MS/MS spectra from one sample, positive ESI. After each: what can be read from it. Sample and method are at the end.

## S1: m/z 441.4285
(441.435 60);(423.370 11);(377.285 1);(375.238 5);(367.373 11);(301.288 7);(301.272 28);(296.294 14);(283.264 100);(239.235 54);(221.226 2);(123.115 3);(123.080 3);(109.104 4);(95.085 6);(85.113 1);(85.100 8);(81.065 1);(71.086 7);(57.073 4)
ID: By mass alone: 95.085 C7H11+, 71.086 C5H11+. Observed at 470 s.

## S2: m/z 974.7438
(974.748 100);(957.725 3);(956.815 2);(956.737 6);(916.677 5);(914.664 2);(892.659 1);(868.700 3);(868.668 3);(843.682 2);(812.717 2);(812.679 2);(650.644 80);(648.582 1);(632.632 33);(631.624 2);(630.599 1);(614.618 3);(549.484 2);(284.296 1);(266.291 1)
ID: Likely the lipid Hex2Cer 42:2;O2 (C54H101NO13, [M+H]+). What was isolated is the M+2 isotope of that ion. Estimated probability 0.81. Observed at 472 s.

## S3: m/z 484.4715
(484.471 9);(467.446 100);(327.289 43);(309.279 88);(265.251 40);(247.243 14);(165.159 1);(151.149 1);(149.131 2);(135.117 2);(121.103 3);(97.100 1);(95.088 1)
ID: Neutral losses: NH3 to 467.446. Candidate ion formulas, none certain: C30H62NO3+ (65% of fragment height). Under C30H62NO3+: assigned ions: 467.446 C30H59O3+, 327.289 C20H39O3+, 265.251 C18H33O+, 247.243 C18H31+. Observed at 472 s.

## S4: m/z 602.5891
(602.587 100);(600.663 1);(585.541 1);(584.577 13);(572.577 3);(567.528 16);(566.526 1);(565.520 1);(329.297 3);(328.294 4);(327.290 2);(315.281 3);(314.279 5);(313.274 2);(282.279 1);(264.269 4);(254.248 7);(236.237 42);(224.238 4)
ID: Tentatively the lipid Cer 40:2;O2 (C40H77NO3, [M+H-H2O]+). Estimated probability 0.54. Observed at 480 s.
Peaks: m/z 224.238 C15H30N+; m/z 236.237 C16H30N+; m/z 254.248 C16H32NO+; m/z 264.269 C18H34N+; m/z 572.577 C39H74NO+; m/z 584.577 C40H74NO+; m/z 602.587 C40H76NO2+ precursor

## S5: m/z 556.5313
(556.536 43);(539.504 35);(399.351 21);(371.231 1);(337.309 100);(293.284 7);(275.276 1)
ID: Neutral losses: NH3 to 539.504. Candidate ion formulas, none certain: C34H70NO4+ (34% of fragment height). Observed at 488 s.

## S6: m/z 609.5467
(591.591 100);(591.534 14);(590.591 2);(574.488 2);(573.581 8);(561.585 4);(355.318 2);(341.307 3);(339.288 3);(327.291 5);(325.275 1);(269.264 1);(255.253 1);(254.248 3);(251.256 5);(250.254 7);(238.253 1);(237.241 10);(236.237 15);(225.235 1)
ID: Tentative composition C38H73O5+. Much of the strong signal is not assigned to this ion. Observed at 498 s.

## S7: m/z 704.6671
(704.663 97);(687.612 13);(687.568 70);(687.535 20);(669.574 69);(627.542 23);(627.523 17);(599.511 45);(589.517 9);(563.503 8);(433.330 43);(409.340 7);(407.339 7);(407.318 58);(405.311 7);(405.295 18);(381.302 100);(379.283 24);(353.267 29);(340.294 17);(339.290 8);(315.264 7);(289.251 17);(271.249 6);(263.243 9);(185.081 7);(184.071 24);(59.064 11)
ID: No confident match or formula. Observed at 499 s.

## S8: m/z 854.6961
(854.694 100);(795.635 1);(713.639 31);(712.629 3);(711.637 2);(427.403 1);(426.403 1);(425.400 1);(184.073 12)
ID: Tentative composition C50H97NO7P+. Estimated probability 0.60. Observed at 507 s.
Peaks: m/z 184.073 C5H15NO4P+; m/z 854.694 C50H97NO7P+ precursor

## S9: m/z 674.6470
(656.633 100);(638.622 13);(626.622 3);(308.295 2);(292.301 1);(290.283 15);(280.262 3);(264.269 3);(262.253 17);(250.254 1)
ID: Tentatively the lipid Cer 44:3;O2 (C44H83NO3, [M+H]+). Estimated probability 0.54. Observed at 517 s.
Peaks: m/z 262.253 C18H32N+; m/z 290.283 C20H36N+; m/z 638.622 C44H80NO+; m/z 656.633 C44H82NO2+

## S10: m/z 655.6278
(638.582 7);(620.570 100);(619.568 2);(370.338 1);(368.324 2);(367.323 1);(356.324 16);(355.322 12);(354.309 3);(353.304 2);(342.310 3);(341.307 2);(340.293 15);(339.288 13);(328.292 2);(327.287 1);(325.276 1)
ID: Candidate ion formulas, none certain: C41H83O5+ (53% of fragment height). Observed at 521 s.

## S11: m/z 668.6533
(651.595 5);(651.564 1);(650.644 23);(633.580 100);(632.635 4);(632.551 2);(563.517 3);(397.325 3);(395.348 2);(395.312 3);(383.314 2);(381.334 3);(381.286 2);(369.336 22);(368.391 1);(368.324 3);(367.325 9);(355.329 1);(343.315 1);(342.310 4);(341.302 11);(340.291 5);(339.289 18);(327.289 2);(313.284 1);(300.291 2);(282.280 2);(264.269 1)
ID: Ion formula C42H86NO4+; adduct and structure open. Observed at 524 s.

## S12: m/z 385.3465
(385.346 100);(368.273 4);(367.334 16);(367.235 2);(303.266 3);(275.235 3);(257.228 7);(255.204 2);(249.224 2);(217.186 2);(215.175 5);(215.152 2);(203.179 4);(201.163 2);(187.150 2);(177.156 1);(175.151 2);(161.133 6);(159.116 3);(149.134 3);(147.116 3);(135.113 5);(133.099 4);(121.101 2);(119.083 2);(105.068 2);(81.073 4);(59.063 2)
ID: Ion formula C27H45O+; adduct and structure open. Possibly formed in the source. Observed at 531 s.

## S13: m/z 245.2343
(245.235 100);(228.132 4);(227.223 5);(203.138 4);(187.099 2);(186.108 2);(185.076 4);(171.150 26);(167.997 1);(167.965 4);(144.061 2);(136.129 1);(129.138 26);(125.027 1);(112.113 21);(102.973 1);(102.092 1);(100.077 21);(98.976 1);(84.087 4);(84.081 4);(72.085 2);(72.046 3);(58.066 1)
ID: Tentative composition C12H29N4O+. This spectrum alone may not be enough to confirm it. Observed at 534 s.

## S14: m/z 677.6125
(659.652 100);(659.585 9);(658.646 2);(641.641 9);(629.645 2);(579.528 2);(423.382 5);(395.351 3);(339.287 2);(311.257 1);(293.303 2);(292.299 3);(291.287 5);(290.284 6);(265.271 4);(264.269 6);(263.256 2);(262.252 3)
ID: Tentative composition C43H81O5+. Much of the strong signal is not assigned to this ion. Observed at 539 s.

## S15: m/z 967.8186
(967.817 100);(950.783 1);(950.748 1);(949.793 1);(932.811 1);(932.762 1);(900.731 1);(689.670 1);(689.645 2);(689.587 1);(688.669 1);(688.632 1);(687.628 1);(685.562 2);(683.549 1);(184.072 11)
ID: Tentative composition C57H112N2O7P+. Observed at 543 s.
Peaks: m/z 184.072 C9H12O4+•; m/z 683.549 C39H76N2O5P+; m/z 685.562 C39H78N2O5P+; m/z 688.669 C42H91NO3P+; m/z 967.817 C57H112N2O7P+ precursor

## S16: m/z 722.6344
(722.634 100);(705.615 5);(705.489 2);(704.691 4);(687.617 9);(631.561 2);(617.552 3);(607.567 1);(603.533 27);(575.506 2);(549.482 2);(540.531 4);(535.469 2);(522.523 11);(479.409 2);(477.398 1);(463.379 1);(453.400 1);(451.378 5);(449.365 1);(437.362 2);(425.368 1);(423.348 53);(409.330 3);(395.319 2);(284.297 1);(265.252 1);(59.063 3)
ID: Candidate ion formulas, none certain: C44H84NO6+ (71% of fragment height). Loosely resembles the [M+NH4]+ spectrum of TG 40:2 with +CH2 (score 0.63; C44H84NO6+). Observed at 547 s.

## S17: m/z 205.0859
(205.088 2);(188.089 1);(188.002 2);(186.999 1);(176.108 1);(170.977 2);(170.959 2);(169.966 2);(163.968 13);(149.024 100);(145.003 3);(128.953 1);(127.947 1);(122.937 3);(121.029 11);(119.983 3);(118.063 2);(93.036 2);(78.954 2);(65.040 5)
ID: [M+H-H2O]+ of C12H14O4; probably Monobutyl phthalate, CCCCOC(=O)c1ccccc1C(=O)O or a near isomer. Class: Benzene and substituted derivatives. Estimated probability 0.82. Observed at 551 s.
Possible structures for C12H14O4 [M+H-H2O]+ (probability): Monobutyl phthalate, CCCCOC(=O)c1ccccc1C(=O)O (0.39); not listed (0.61)
Peaks: m/z 121.029 C7H5O2+; m/z 149.024 C8H5O3+; m/z 205.088 C12H13O3+ precursor

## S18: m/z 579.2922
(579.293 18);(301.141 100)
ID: Tentative composition C32H44NaO8+. A better scan would help confirm this. Estimated probability 0.72. Observed at 552 s.
Peaks: m/z 301.141 C16H22NaO4+; m/z 579.293 C32H44NaO8+ precursor

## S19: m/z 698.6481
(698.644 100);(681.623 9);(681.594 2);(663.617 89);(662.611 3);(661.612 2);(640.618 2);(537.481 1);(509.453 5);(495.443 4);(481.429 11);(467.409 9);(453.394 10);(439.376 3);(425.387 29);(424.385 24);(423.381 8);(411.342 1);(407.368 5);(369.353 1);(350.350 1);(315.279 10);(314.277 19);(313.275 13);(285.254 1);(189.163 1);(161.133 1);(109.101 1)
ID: Tentative composition C46H84NO3+. A better scan would help confirm this. Observed at 553 s.

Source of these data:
Organism or sample type: Homo sapiens
Study design: Lipidomics of HuH-7_Lok liver cell lines with stable overexpression or shRNA knockdown of NAFLD-associated genes such as PNPLA3, GCKR, PPP1R3B and TM6SF2. All cells were loaded with oleate-BSA before collection. The design compares modified lines with vector or non-targeting controls.
Material: HuH-7_Lok liver cell line cells
Genotype: TM6SF2 knockdown (shRNA)
Dose: 200 µM oleate for 24 h
Strain: HuH-7_Lok
Treatment: BSA-oleate
Medium: delipidated serum DMEM
Study: Metabolomics Workbench ST000679 - GNPS - Functional genomics study on Non Alcoholic fatty liver disease (NAFLD) - part II
